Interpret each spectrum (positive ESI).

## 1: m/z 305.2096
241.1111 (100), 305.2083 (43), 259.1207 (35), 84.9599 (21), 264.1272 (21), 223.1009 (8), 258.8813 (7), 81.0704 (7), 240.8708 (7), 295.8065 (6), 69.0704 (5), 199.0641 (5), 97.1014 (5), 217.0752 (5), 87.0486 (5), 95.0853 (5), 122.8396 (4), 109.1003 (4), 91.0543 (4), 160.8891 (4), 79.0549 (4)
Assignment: Low-mass fragments fit 81.0704 C6H9+, 69.0704 C5H9+. Retention time: 413 s.

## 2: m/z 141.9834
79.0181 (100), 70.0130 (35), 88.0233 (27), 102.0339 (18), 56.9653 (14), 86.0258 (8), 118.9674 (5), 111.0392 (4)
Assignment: Low-mass fragments fit 79.0181 C5H3O+. Retention time: 420 s.

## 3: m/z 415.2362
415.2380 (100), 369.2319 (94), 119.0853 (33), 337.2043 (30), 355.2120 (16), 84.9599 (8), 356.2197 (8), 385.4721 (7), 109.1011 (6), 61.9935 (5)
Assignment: Neutral losses: CH2O2 to 369.2319. Low-mass fragments fit 119.0853 C9H11+, 109.1011 C8H13+. Retention time: 407 s.

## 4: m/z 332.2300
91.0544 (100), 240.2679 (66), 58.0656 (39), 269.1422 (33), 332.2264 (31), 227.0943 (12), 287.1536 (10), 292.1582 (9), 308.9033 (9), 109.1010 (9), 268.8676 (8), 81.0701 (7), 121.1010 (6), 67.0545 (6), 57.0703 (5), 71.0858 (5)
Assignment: Low-mass fragments fit 121.1010 C9H13+, 109.1010 C8H13+, 91.0544 C7H7+, 81.0701 C6H9+, 67.0545 C5H7+, 58.0656 C3H8N+, 57.0703 C4H9+. Commonly read as 91.0544 (benzyl or tropylium), though other structures fit. Retention time: 421 s.

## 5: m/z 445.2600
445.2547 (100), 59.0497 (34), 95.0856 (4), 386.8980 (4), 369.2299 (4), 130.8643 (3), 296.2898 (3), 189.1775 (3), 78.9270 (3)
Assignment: Formula candidates: C27H33N4O2+ 0.13. Low-mass fragments fit 95.0856 C7H11+, 59.0497 C3H7O+. Retention time: 407 s.

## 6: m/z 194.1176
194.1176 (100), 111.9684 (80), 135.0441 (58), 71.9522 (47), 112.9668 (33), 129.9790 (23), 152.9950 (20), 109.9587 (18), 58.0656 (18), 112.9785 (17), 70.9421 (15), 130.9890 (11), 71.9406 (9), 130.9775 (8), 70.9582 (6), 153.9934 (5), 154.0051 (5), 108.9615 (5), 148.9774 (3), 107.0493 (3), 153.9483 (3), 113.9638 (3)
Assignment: C11H16NO2+; most likely C11H16NO2 as [M]+. No structure assigned. Much of the strong signal is not assigned to this ion. Retention time: 406 s.

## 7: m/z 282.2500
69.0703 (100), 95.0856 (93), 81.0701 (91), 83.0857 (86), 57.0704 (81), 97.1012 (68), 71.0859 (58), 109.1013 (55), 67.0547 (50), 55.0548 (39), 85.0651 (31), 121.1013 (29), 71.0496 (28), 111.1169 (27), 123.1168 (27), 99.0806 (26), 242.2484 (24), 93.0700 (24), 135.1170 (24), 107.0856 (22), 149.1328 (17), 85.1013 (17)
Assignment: Low-mass fragments fit 85.1013 C6H13+, 81.0701 C6H9+, 71.0859 C5H11+, 71.0496 C4H7O+, 69.0703 C5H9+, 67.0547 C5H7+, 57.0704 C4H9+, 55.0548 C4H7+. Retention time: 425 s.

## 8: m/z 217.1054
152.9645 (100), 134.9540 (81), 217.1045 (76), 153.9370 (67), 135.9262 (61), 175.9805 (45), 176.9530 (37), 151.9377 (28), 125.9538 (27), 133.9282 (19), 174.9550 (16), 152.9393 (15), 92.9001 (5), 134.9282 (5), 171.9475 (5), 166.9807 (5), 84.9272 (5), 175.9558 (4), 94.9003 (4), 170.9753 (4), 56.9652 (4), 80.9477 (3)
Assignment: Likely inorganic or metal-containing ion. Estimated probability 0.80. Retention time: 420 s.

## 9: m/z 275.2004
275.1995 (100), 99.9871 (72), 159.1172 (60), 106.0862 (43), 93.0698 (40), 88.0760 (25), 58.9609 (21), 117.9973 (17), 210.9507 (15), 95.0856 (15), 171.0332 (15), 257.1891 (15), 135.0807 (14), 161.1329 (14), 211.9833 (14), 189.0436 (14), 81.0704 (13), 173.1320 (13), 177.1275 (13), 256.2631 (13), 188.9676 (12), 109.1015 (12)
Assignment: Ion formula probably C18H27O2+. Retention time: 417 s.

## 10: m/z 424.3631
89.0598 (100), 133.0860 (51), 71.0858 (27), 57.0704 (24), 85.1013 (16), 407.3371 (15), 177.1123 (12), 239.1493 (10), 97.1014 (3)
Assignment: Tentatively Laureth-5, CCCCCCCCCCCCOCCOCCOCCOCCOCCO or a related isomer (C22H46O6, [M+NH4]+). Estimated probability 0.69. Retention time: 430 s.
Fragment ions: 57.0704 = C4H9+; 71.0858 = C5H11+; 85.1013 = C6H13+; 239.1493 = C10H23O6+; 407.3371 = C22H47O6+ (loss of NH3)
Candidates for C22H46O6 [M+NH4]+, with the chance of each: Laureth-5, CCCCCCCCCCCCOCCOCCOCCOCCOCCO, p=0.69; CCCCCC(C)CCCCCOCCOCCOCCOCCOCCO, p=0.07; CCCCCCCCC(C)CCOCCOCCOCCOCCOCCO, p=0.06; CCCCCCC(C)CCCCOCCOCCOCCOCCOCCO, p=0.03; something else, p=0.15

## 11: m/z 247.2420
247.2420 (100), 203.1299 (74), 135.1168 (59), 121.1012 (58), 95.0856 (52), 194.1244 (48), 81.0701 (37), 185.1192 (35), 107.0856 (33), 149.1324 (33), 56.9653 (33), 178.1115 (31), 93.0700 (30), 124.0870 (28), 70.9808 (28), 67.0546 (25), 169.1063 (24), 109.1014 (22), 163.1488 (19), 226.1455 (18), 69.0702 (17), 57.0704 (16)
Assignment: Ion formula C18H31+; adduct and structure open. Estimated probability 0.95. Retention time: 415 s.
Fragment ions: 57.0704 = C4H9+; 67.0546 = C5H7+; 69.0702 = C5H9+; 81.0701 = C6H9+; 93.0700 = C7H9+; 95.0856 = C7H11+; 107.0856 = C8H11+; 109.1014 = C8H13+; 121.1012 = C9H13+; 135.1168 = C10H15+; 149.1324 = C11H17+ (loss of C7H14); 163.1488 = C12H19+ (loss of C6H12); 247.2420 = C18H31+ precursor

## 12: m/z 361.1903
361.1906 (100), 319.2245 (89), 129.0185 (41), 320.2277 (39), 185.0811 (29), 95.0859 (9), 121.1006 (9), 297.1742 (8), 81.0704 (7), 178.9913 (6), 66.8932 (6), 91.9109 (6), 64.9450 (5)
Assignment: Low-mass fragments fit 129.0185 C5H5O4+, 121.1006 C9H13+, 95.0859 C7H11+, 81.0704 C6H9+. Retention time: 408 s.

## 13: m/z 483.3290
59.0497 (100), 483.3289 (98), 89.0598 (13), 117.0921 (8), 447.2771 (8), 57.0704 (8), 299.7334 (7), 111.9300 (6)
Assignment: Formula candidates: C31H47O2S+ 0.49; C25H48NaO7+ 0.10. Low-mass fragments fit 89.0598 C4H9O2+, 59.0497 C3H7O+, 57.0704 C4H9+. Retention time: 422 s.

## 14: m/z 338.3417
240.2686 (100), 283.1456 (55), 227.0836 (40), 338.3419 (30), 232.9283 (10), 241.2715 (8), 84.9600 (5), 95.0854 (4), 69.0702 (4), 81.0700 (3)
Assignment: Ion formula probably C22H44NO+. Retention time: 406 s.

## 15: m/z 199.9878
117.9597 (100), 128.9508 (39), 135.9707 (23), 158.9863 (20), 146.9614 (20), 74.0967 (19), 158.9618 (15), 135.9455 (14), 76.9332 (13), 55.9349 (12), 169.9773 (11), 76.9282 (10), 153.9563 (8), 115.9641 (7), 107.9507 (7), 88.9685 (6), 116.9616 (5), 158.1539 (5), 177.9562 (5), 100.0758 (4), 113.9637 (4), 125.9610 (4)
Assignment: Likely inorganic or metal-containing ion. Estimated probability 0.80. Retention time: 419 s.

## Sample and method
MS platform: Q Exactive
Sample metadata: run type: blank; method: C18 reverse phase, positive mode, Q Exactive
Project: ONR Primary - plasma
Keywords: sleep, GNPS, plasma, metabolomics
MassIVE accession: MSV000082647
